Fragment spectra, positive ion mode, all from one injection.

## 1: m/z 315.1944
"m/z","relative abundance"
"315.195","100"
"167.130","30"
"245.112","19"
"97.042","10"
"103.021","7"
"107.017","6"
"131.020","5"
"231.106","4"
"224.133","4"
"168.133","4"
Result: No formula scored well. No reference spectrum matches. Elutes at 216 s.

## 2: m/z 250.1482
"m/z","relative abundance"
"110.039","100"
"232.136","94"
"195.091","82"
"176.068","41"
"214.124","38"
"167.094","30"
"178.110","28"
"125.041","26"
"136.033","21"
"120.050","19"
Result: Mass differences fit H2O to 232.136. No formula scored well. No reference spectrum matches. Elutes at 31 s.

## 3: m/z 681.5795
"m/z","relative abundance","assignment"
"115.055","100","C9H7+"
"351.289","68","C22H39O3+"
"681.580","66","C40H77N2O6+ precursor"
"369.301","58","C22H41O4+"
"352.277","35","C25H36O+•"
"333.279","28","C22H37O2+"
"116.040","18",""
"159.051","18",""
"353.283","14",""
"370.296","13","C21H40NO4+"
Result: Best ion formula, uncertain: C40H77N2O6+. This spectrum alone may not be enough to confirm it. Confidence 0.63. Elutes at 518 s.

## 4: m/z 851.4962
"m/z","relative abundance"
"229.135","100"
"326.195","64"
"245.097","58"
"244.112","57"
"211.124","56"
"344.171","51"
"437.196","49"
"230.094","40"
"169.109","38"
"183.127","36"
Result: Low-mass fragments fit 169.109 C7H13N4O+. No formula scored well. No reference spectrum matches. Elutes at 229 s.

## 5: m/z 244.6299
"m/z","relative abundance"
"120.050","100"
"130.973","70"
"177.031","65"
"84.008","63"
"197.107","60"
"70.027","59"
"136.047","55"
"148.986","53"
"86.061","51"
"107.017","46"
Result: No formula scored well. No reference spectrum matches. Elutes at 88 s.

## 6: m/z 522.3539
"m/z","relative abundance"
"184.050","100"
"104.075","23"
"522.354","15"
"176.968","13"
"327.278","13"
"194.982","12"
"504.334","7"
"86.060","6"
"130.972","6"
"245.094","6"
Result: Low-mass fragments fit 86.060 C4H8NO+. Tentative formulas, best first: C24H54NNaO7P+, score 0.14. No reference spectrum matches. Elutes at 309 s.

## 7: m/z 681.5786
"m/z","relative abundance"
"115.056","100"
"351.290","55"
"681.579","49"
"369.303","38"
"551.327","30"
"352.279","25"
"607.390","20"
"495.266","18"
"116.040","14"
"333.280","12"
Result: Best ion formula, uncertain: C40H77N2O6+. This spectrum alone may not be enough to confirm it. Much of the strong signal is not assigned to this ion. Elutes at 496 s.

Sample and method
Source given for the study: Skin microbe isolates
Acquired on: impact HD
Preparation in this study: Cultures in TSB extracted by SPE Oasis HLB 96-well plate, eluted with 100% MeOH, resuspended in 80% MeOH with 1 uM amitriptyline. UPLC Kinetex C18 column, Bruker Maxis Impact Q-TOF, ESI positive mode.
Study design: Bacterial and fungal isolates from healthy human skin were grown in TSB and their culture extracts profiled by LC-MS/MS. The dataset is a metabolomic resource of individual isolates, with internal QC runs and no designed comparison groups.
Material: culture extract of skin isolate
Medium: TSB
Extract: SPE HLB, 100% MeOH elution
Setting: human skin isolate
Title: Human Skin Microbiome Isolates
